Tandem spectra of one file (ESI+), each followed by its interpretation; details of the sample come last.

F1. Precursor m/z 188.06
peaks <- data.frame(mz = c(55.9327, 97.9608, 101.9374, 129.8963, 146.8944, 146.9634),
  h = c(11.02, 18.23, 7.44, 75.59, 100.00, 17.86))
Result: Likely inorganic or metal-containing ion. Observed at 578 s.

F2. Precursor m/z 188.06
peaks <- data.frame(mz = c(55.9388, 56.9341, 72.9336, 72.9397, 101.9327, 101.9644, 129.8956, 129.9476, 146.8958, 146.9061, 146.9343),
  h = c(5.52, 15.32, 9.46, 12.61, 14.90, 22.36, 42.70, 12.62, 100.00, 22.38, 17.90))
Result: Likely inorganic or metal-containing ion. Observed at 575 s.

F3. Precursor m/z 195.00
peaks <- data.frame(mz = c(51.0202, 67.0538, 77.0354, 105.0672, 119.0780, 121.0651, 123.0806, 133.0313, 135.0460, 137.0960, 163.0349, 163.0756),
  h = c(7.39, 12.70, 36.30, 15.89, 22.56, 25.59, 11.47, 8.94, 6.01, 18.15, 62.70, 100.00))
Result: Formula: undetermined. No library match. Observed at 577 s.

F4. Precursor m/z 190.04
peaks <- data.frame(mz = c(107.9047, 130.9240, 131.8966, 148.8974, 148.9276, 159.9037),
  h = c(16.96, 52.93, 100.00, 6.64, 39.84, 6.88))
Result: Likely inorganic or metal-containing ion. Observed at 578 s.

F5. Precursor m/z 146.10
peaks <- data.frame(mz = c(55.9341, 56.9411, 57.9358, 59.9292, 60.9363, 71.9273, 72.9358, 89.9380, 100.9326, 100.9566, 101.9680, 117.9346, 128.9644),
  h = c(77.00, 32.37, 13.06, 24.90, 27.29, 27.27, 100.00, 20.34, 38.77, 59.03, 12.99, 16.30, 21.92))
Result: Likely inorganic or metal-containing ion. Observed at 579 s.

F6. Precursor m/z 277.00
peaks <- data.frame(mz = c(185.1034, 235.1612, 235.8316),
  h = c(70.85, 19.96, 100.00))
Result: Likely inorganic or metal-containing ion. A better scan would help confirm this. Observed at 577 s.

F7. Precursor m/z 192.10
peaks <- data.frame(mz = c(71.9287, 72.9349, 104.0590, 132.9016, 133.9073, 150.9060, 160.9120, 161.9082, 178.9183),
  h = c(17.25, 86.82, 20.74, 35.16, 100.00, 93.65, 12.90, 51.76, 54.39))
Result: Likely inorganic or metal-containing ion. Observed at 578 s.

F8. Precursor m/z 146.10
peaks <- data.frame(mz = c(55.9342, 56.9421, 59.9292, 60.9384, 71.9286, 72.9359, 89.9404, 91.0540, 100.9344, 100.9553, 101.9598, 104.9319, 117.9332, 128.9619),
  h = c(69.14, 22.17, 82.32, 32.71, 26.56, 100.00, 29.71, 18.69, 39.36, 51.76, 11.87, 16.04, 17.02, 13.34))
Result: Likely inorganic or metal-containing ion. Observed at 576 s.

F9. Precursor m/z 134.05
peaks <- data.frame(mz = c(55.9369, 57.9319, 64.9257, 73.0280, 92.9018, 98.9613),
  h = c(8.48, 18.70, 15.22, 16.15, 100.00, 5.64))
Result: Likely inorganic or metal-containing ion. A better scan would help confirm this. Observed at 578 s.

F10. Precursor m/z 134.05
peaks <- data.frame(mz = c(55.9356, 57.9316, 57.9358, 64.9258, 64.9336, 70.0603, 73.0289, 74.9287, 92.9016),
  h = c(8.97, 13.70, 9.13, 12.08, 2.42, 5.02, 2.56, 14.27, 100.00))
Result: Likely inorganic or metal-containing ion. Observed at 576 s.

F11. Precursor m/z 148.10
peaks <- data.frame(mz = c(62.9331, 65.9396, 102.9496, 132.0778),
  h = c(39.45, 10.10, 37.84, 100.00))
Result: Likely inorganic or metal-containing ion. A better scan would help confirm this. The spectrum may be mixed. Observed at 576 s.

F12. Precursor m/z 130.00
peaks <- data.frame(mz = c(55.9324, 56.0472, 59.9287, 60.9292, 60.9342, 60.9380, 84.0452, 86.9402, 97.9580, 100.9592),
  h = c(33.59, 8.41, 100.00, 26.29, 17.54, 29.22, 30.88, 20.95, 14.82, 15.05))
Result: Likely inorganic or metal-containing ion. Observed at 577 s.

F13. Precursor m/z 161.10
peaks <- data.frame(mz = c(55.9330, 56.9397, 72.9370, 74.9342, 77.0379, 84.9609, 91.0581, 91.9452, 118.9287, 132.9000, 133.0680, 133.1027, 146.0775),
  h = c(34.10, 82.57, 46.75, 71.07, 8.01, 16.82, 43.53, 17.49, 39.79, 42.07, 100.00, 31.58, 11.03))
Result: Likely inorganic or metal-containing ion. A better scan would help confirm this. Observed at 579 s.

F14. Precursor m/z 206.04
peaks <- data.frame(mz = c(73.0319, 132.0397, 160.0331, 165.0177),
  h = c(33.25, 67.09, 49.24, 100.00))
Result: Likely inorganic or metal-containing ion. A better scan would help confirm this. Observed at 578 s.

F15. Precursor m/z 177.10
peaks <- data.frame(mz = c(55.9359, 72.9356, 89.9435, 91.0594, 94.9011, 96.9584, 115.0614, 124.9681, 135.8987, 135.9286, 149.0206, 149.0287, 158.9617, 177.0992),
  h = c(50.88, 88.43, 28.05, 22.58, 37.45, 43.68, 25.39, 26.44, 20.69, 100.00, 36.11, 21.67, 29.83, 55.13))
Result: Likely inorganic or metal-containing ion. A better scan would help confirm this. Observed at 576 s.

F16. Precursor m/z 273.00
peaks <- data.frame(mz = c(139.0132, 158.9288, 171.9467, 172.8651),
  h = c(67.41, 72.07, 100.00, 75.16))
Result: Likely inorganic or metal-containing ion. A better scan would help confirm this. Observed at 575 s.

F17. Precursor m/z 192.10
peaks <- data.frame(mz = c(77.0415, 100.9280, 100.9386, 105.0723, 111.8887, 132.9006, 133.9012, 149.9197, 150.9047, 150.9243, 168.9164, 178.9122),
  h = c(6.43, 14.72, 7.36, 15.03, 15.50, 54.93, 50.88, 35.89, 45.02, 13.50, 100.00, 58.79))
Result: Likely inorganic or metal-containing ion. A better scan would help confirm this. Observed at 576 s.

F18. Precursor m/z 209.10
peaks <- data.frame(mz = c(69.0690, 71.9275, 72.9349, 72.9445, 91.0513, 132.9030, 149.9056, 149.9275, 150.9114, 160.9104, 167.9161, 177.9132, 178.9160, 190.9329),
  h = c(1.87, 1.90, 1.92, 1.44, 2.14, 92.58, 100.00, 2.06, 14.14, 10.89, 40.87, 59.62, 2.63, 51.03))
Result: Likely inorganic or metal-containing ion. Observed at 577 s.

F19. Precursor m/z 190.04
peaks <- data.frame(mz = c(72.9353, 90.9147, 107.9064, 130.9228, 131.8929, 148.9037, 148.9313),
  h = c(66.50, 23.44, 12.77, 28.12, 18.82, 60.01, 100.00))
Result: Likely inorganic or metal-containing ion. Observed at 576 s.

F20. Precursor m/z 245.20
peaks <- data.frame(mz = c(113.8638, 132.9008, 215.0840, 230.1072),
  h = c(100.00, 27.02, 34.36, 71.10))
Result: Likely inorganic or metal-containing ion. A better scan would help confirm this. Observed at 577 s.

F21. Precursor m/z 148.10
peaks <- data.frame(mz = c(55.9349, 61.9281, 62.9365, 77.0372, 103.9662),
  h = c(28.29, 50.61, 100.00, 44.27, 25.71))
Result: Likely inorganic or metal-containing ion. A better scan would help confirm this. The spectrum may be mixed. Observed at 578 s.

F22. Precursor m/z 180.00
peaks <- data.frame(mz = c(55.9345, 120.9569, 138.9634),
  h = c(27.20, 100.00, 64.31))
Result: Likely inorganic or metal-containing ion. A better scan would help confirm this. The spectrum may be mixed. Observed at 577 s.

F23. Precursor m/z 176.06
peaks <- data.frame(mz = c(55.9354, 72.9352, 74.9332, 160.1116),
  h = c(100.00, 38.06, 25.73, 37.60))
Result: Likely inorganic or metal-containing ion. A better scan would help confirm this. Observed at 575 s.

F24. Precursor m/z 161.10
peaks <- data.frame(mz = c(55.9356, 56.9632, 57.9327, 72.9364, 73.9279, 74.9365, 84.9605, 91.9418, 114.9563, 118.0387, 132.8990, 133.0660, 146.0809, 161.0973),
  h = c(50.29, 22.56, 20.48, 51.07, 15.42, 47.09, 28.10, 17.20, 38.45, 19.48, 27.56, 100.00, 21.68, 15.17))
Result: Likely inorganic or metal-containing ion. A better scan would help confirm this. Observed at 576 s.

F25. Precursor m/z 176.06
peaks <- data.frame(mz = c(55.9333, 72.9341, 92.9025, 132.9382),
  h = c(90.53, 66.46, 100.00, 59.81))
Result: Likely inorganic or metal-containing ion. A better scan would help confirm this. Observed at 578 s.

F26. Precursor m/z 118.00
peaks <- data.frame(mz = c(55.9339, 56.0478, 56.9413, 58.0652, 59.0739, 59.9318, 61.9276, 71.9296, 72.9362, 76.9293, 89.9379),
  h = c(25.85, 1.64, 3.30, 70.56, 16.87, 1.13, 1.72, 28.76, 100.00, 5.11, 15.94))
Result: Likely inorganic or metal-containing ion. Observed at 577 s.

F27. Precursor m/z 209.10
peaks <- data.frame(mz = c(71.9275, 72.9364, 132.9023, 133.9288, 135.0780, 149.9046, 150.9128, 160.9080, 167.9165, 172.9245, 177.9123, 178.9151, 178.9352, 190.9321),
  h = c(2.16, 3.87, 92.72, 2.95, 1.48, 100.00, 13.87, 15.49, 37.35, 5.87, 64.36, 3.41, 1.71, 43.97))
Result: Likely inorganic or metal-containing ion. Observed at 575 s.

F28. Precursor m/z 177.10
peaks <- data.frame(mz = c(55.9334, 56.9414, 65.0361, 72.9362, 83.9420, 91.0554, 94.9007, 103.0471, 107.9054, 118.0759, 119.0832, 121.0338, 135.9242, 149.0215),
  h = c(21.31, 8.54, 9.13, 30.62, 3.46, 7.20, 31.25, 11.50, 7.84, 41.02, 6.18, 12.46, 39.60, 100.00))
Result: Likely inorganic or metal-containing ion. A better scan would help confirm this. Observed at 579 s.

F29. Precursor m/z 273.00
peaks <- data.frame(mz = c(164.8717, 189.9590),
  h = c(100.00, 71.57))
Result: Likely inorganic or metal-containing ion. A better scan would help confirm this. Observed at 578 s.

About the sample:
Acquired on: ABI Sciex 5600 TripleTOF
Run type: standard
This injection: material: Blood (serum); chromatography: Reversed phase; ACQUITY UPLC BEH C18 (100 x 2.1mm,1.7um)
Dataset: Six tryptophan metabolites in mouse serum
